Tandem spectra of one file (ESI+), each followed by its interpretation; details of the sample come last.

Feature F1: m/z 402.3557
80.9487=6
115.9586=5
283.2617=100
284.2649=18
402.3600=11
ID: Ion formula probably C23H48NO4+. Estimated probability 0.76. It comes off at 447 s.
Structure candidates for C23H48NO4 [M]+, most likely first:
- 2-hexadecanoyloxyethyl-bis(2-hydroxyethyl)-methylazanium, CCCCCCCCCCCCCCCC(=O)OCC[N+](C)(CCO)CCO 0.30
- something else 0.70
Peak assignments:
- 402.3600 precursor
- 283.2617 C18H35O2+ (C5H13NO2 lost)

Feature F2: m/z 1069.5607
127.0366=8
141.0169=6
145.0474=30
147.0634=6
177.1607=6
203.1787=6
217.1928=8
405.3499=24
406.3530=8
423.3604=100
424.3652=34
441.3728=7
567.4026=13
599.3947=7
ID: [M+H]+ of C54H84O21; probably Soyasaponin bg, CC1=C(O)C(=O)CC(OC2CC(C)(C)CC3C4=CCC5C6(C)CCC(OC7OC(C(=O)O)C(O)C(O)C7OC7OC(CO)C(O)C(O)C7OC7OC(C)C(O)C(O)C7O)C(C)(CO)C6CCC5(C)C4(C)CCC23C)O1 or a near isomer. Estimated probability 0.72. It comes off at 363 s.
Structure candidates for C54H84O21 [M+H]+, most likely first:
- Soyasaponin bg, CC1=C(O)C(=O)CC(OC2CC(C)(C)CC3C4=CCC5C6(C)CCC(OC7OC(C(=O)O)C(O)C(O)C7OC7OC(CO)C(O)C(O)C7OC7OC(C)C(O)C(O)C7O)C(C)(CO)C6CCC5(C)C4(C)CCC23C)O1 0.72
- something else 0.28
Peak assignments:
- 441.3728 C30H49O2+
- 423.3604 C30H47O+
- 405.3499 C30H45+
- 217.1928 C16H25+
- 203.1787 C15H23+
- 147.0634 C6H11O4+
- 145.0474 C6H9O4+
- 141.0169 C6H5O4+

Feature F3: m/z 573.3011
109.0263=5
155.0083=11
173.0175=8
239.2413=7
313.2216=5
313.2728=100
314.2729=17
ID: Probably LPI 16:0, C25H49O12P, as [M+H]+. Estimated probability 0.88. It comes off at 410 s.
Peak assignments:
- 313.2728 C19H37O3+
- 155.0083 C3H8O5P+
- 109.0263 C6H5O2+

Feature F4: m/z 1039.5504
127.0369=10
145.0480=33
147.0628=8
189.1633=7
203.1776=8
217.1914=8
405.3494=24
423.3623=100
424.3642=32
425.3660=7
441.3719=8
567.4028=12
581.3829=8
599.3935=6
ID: [M+H]+ of C53H82O20; probably 3-Rha(1-2)Ara(1-2)GluA-22-DDMP Soyasaponenol B (NMR), CC1=C(O)C(=O)CC(OC2CC(C)(C)CC3C4=CCC5C6(C)CCC(OC7OC(C(=O)O)C(O)C(O)C7OC7OCC(O)C(O)C7OC7OC(C)C(O)C(O)C7O)C(C)(CO)C6CCC5(C)C4(C)CCC23C)O1 or a near isomer. Class: Organooxygen compounds. Estimated probability 0.79. It comes off at 369 s.
Structure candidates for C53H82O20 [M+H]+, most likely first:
- 3-Rha(1-2)Ara(1-2)GluA-22-DDMP Soyasaponenol B (NMR), CC1=C(O)C(=O)CC(OC2CC(C)(C)CC3C4=CCC5C6(C)CCC(OC7OC(C(=O)O)C(O)C(O)C7OC7OCC(O)C(O)C7OC7OC(C)C(O)C(O)C7O)C(C)(CO)C6CCC5(C)C4(C)CCC23C)O1 0.79
- something else 0.21
Peak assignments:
- 441.3719 C30H49O2+
- 423.3623 C30H47O+
- 405.3494 C30H45+
- 203.1776 C15H23+
- 189.1633 C14H21+
- 147.0628 C6H11O4+
- 145.0480 C6H9O4+
- 127.0369 C6H7O3+

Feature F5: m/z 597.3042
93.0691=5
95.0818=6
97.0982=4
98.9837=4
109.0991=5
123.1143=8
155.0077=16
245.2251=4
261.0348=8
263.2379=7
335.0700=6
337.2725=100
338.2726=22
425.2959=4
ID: A weak lead: LPI 18:2, C27H49O12P, [M+H]+. Estimated probability 0.66. It comes off at 395 s.
Peak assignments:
- 337.2725 C21H37O3+
- 335.0700 C9H20O11P+
- 261.0348 C6H14O9P+
- 245.2251 C18H29+
- 109.0991 C8H13+
- 93.0691 C7H9+

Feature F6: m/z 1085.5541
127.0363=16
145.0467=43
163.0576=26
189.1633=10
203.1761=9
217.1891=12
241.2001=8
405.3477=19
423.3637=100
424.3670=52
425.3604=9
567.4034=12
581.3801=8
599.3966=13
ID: Ion formula probably C54H85O22+. Another ion of the same compound would help confirm this. It comes off at 359 s.

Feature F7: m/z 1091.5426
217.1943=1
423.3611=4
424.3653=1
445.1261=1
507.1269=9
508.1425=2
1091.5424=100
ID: [M+Na]+ of C54H84O21; probably Soyasaponin bg, CC1=C(O)C(=O)CC(OC2CC(C)(C)CC3C4=CCC5C6(C)CCC(OC7OC(C(=O)O)C(O)C(O)C7OC7OC(CO)C(O)C(O)C7OC7OC(C)C(O)C(O)C7O)C(C)(CO)C6CCC5(C)C4(C)CCC23C)O1 or a near isomer. Class: Prenol lipids. This scan alone may not settle the call. Estimated probability 0.73. It comes off at 363 s.
Structure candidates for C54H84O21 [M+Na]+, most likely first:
- Soyasaponin bg, CC1=C(O)C(=O)CC(OC2CC(C)(C)CC3C4=CCC5C6(C)CCC(OC7OC(C(=O)O)C(O)C(O)C7OC7OC(CO)C(O)C(O)C7OC7OC(C)C(O)C(O)C7O)C(C)(CO)C6CCC5(C)C4(C)CCC23C)O1 0.73
- something else 0.27
Peak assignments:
- 1091.5424 precursor
- 217.1943 C16H25+

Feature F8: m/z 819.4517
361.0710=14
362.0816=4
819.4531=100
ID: C42H68NaO14+; most likely C42H68O14 as [M+Na]+. No structure assigned. Estimated probability 0.98. It comes off at 354 s.
Structure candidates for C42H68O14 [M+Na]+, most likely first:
- Soyasaponin III, CC1(C)CC(O)C2(C)CCC3(C)C(=CCC4C5(C)CCC(OC6OC(C(=O)O)C(O)C(O)C6OC6OC(CO)C(O)C(O)C6O)C(C)(CO)C5CCC43C)C2C1 0.44
- CC1(C)CC2C3=CCC4C5(C)CCC(OC6OC(C(=O)O)C(O)C(O)C6OC6OC(CO)C(O)C(O)C6O)C(C)(CO)C5CCC4(C)C3(C)CCC2(C)CC1O 0.06
- CC1(C)CCC2(C(=O)O)CCC3(C)C(CCC4C5(C)CCCC(C)(OC6OC(C(=O)O)C(O)C(O)C6OC6OC(CO)C(O)C(O)C6O)C5CCC43C)C2(C)C1 0.05
- something else 0.45

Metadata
Source given for the study: food metagenome
Instrument: maXis
Preparation in this study: Food powders extracted with ethanol or methanol (10x dilution); C18 reversed-phase UHPLC, Bruker maXis Impact QTOF, positive mode LC-MS/MS.
Sample metadata: extract: ethanol; method: C18 RP-UHPLC maXis positive; material: corn-soy-whey blend
Study: Peanut powders and RUSF
